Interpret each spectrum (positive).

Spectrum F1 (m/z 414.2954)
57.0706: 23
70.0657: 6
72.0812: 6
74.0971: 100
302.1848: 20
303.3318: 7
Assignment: Small ions: 72.0812 C4H10N+, 70.0657 C4H8N+. RT = 208 s

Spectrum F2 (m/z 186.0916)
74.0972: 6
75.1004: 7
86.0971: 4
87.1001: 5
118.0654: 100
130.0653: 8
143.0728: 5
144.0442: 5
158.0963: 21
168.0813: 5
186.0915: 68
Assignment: Tentatively N-(2-ethynylphenyl)cyclopropanecarboxamide, C#Cc1ccccc1NC(=O)C1CC1 (C12H11NO, [M+H]+). RT = 208 s.
Possible structures for C12H11NO [M+H]+ (probability): N-(2-ethynylphenyl)cyclopropanecarboxamide, C#Cc1ccccc1NC(=O)C1CC1, p=56%; N-(2-ethynylphenyl)but-2-enamide, C#Cc1ccccc1NC(=O)C=CC, p=9%; not listed, p=35%
Fragment ions: m/z 186.0915 C12H12NO+ (precursor); m/z 168.0813 C12H10N+; m/z 158.0963 C11H12N+; m/z 144.0442 C9H6NO+; m/z 130.0653 C9H8N+; m/z 118.0654 C8H8N+

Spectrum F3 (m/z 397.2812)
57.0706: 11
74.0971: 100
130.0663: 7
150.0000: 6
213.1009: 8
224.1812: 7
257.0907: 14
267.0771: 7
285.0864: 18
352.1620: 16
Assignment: Tentatively Celiprolol, CCN(CC)C(=O)Nc1ccc(OCC(O)CNC(C)(C)C)c(C(C)=O)c1 (C20H33N3O4, [M+NH4]+). RT = 209 s.
Possible structures for C20H33N3O4 [M+NH4]+ (probability): Celiprolol, CCN(CC)C(=O)Nc1ccc(OCC(O)CNC(C)(C)C)c(C(C)=O)c1, p=67%; not listed, p=33%
Fragment ions: m/z 130.0663 C9H8N+; m/z 74.0971 C4H12N+; m/z 57.0706 C4H9+

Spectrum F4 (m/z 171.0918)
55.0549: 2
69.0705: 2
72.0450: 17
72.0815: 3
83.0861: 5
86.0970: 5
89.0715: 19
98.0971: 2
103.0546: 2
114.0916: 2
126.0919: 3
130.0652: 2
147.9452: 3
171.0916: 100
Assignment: Ion formula C11H11N2+; adduct and structure open. Possibly formed in the source. RT = 209 s

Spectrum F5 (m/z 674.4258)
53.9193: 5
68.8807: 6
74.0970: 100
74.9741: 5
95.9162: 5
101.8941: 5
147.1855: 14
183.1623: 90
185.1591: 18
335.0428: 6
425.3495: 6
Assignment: Small ions: 74.0970 C4H12N+. Candidate ion formulas, none certain: C38H60NO9+ 0.27. RT = 209 s

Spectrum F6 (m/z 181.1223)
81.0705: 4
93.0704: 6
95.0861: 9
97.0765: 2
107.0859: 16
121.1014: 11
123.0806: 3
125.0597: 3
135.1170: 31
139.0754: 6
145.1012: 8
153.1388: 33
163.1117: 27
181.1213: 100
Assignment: Tentatively Dihydroactinidiolide, CC1(C)CCCC2(C)OC(=O)C=C12 (C11H16O2, [M+H]+). Class: Benzofurans. RT = 210 s.
Possible structures for C11H16O2 [M+H]+ (probability): Dihydroactinidiolide, CC1(C)CCCC2(C)OC(=O)C=C12, p=57%; 2-(3,3-dimethyl-2-bicyclo[2.2.1]heptanylidene)acetic acid, CC1(C)C(=CC(=O)O)C2CCC1C2, p=3%; not listed, p=40%
Fragment ions: m/z 181.1213 C11H17O2+ (precursor); m/z 163.1117 C11H15O+; m/z 145.1012 C11H13+; m/z 139.0754 C8H11O2+; m/z 135.1170 C10H15+; m/z 125.0597 C7H9O2+; m/z 123.0806 C8H11O+; m/z 121.1014 C9H13+; m/z 107.0859 C8H11+; m/z 95.0861 C7H11+; m/z 93.0704 C7H9+; m/z 81.0705 C6H9+

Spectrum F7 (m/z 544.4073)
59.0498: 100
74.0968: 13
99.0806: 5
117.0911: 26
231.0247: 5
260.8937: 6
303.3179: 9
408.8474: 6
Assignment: Likely formula C26H54O10 ([M+NH4]+, ion C26H58NO10+). RT = 211 s.
Possible structures for C26H54O10 [M+NH4]+ (probability): CC(O)COC(C)COC(C)COC(C)COC(C)COC(C)COC(C)COC(C)COCCO (in silico), p=13%; CC(CO)OCC(C)OCC(C)OCC(C)OCC(C)OCC(C)OCC(C)OCC(C)OCCO (in silico), p=7%; not listed, p=80%
Fragment ions: m/z 117.0911 C6H13O2+; m/z 99.0806 C6H11O+; m/z 59.0498 C3H7O+

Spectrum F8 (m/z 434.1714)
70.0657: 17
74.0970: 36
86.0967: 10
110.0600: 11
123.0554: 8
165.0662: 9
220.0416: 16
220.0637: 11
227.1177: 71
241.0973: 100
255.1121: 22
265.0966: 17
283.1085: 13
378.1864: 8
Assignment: Ion formula probably C24H24N3O5+. RT = 213 s.
Fragment ions: m/z 283.1085 C16H15N2O3+; m/z 241.0973 C14H13N2O2+; m/z 227.1177 C14H15N2O+; m/z 220.0637 C14H8N2O+•; m/z 165.0662 C8H9N2O2+; m/z 123.0554 C6H7N2O+; m/z 110.0600 C6H8NO+; m/z 86.0967 C5H12N+; m/z 74.0970 C4H12N+; m/z 70.0657 C4H8N+

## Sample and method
Organism: Bacillus subtilis
Study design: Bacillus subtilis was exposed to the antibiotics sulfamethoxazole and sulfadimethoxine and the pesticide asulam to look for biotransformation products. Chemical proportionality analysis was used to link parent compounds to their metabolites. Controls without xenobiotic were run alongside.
Treatment: sulfamethoxazole
Project: ChemProp2-Xenobiotic Metabolism
